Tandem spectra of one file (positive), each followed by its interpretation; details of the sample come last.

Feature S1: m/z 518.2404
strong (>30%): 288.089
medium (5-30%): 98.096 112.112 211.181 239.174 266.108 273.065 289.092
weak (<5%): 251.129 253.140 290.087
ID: Fragments with one fitting formula: 112.112 C7H14N+, 98.096 C6H12N+. RT 5.8 min.

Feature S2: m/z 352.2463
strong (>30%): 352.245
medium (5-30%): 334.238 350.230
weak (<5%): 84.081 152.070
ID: Composition C18H35NNaO4+; not identified further. This ion alone may not settle the call. RT 6.7 min.

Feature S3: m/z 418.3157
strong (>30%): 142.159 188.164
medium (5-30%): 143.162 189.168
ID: Fragments with one fitting formula: 142.159 C9H20N+. Formula candidates: C22H44NO6+, score 0.43. RT 5.9 min.

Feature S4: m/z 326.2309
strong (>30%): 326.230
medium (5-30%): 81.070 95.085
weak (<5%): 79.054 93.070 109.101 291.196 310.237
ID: Likely formula C16H33NO4 ([M+Na]+, ion C16H33NNaO4+). This ion alone may not settle the call. Confidence 0.90. RT 6.6 min.
Fragment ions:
  m/z 326.230 C16H33NNaO4+ precursor
  m/z 109.101 C8H13+
  m/z 95.085 C7H11+
  m/z 93.070 C7H9+
  m/z 81.070 C6H9+
  m/z 79.054 C6H7+

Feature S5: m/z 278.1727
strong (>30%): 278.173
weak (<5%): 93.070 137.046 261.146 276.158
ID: Tentative composition C14H25NNaO3+. This scan alone may not settle the call. RT 6.4 min.

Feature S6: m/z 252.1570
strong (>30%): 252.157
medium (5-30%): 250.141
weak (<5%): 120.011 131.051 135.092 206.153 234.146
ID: Tentative composition C12H23NNaO3+. This scan alone may not settle the call. RT 5.1 min.

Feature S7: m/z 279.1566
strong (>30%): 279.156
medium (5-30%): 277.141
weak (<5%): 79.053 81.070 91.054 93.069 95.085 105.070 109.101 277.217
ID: Likely formula C14H24O4 ([M+Na]+, ion C14H24NaO4+). RT 6.9 min.

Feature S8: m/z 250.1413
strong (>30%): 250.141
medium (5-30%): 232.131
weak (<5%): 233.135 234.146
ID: Likely formula C12H21NO3 ([M+Na]+, ion C12H21NNaO3+). Confidence 0.78. RT 4.8 min.
Fragment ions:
  m/z 250.141 C12H21NNaO3+ precursor
  m/z 232.131 C12H19NNaO2+ (H2O lost)

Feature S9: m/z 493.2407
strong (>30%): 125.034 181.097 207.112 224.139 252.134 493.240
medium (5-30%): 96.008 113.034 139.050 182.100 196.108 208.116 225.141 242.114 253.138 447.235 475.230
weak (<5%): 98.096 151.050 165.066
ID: Tentative composition C22H33N6O7+. Confidence 0.54. RT 5.3 min.
Fragment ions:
  m/z 493.240 C22H33N6O7+ precursor
  m/z 475.230 C22H31N6O6+ (H2O lost)
  m/z 447.235 C21H31N6O5+ (CH2O2 lost)
  m/z 252.134 C12H18N3O3+
  m/z 242.114 C10H16N3O4+
  m/z 224.139 C11H18N3O2+
  m/z 207.112 C11H15N2O2+
  m/z 196.108 C9H14N3O2+
  m/z 181.097 C9H13N2O2+
  m/z 165.066 C8H9N2O2+
  m/z 151.050 C7H7N2O2+
  m/z 139.050 C6H7N2O2+
  m/z 125.034 C5H5N2O2+
  m/z 113.034 C4H5N2O2+
  m/z 98.096 C6H12N+
  m/z 96.008 C4H2NO2+

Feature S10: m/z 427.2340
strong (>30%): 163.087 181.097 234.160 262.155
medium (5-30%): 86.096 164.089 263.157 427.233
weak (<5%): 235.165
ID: Formula candidates: C23H31N4O4+, score 0.72. If right, neutral C23H30N4O4, [M+H]+. If C23H31N4O4+: fragments: 262.155 C14H20N3O2+, 234.160 C13H20N3O+, 181.097 C9H13N2O2+, 163.087 C9H11N2O+, 86.096 C5H12N+. RT 5.6 min.

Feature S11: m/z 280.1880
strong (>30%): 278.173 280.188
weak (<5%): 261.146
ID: Tentative composition C14H27NNaO3+. RT 6.5 min.

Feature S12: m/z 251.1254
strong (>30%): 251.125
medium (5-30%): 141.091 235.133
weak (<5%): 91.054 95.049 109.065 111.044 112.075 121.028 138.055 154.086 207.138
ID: Tentative composition C12H20NaO4+. This ion alone may not settle the call. RT 5.8 min.

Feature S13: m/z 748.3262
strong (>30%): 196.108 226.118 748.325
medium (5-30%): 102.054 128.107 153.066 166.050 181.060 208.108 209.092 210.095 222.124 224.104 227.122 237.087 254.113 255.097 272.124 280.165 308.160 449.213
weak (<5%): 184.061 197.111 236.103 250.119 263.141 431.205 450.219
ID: Fragments with one fitting formula: 153.066 C7H9N2O2+, 128.107 C7H14NO+. RT 5.1 min.

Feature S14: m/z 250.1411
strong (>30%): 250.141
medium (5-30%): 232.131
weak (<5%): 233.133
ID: Likely formula C12H21NO3 ([M+Na]+, ion C12H21NNaO3+). Confidence 0.78. RT 4.8 min.
Fragment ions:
  m/z 250.141 C12H21NNaO3+ precursor
  m/z 232.131 C12H19NNaO2+ (H2O lost)

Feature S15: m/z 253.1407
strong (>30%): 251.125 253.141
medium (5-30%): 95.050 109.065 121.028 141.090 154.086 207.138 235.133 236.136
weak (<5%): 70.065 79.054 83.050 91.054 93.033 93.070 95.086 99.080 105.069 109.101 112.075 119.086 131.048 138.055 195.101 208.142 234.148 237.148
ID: Fragments with one fitting formula: 141.090 C8H13O2+, 109.101 C8H13+, 99.080 C6H11O+, 70.065 C4H8N+. RT 5.8 min.

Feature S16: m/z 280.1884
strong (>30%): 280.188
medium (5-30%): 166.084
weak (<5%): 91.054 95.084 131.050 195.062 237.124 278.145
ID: Composition C14H27NNaO3+; not identified further. This scan alone may not settle the call. RT 7.0 min.

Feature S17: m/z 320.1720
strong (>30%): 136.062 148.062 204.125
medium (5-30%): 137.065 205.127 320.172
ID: Likely formula C15H21N5O3 ([M+H]+, ion C15H22N5O3+). Confidence 0.98. RT 5.1 min.
Ranked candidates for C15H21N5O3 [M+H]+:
  CC(C)=CCNc1ncnc2c1ncn2C1CC(O)C(CO)O1 (0.30)
  5  -Deoxy-deoxyzeatin riboside, CC(C)=CCNc1ncnc2c1ncn2C1OC(C)C(O)C1O (0.04)
  other (0.66)
Fragment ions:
  m/z 320.172 C15H22N5O3+ precursor
  m/z 204.125 C10H14N5+ (C5H8O3 lost)
  m/z 148.062 C6H6N5+ (C9H16O3 lost)
  m/z 136.062 C5H6N5+ (C10H16O3 lost)

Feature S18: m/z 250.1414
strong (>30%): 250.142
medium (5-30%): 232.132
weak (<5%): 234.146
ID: Composition C12H21NNaO3+; not identified further. This ion alone may not settle the call. RT 4.9 min.

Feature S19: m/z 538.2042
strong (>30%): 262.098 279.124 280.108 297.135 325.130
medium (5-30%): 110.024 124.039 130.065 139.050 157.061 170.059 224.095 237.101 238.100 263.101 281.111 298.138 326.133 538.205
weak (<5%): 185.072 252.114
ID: Fragments with one fitting formula: 130.065 C9H8N+, 124.039 C6H6NO2+, 110.024 C5H4NO2+. Often a marker: 130.065 (indole methylene); isomers are possible. RT 4.9 min.

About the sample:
Acquired on: impact II
Run type: blank
Method: positive mode, impact II
Study: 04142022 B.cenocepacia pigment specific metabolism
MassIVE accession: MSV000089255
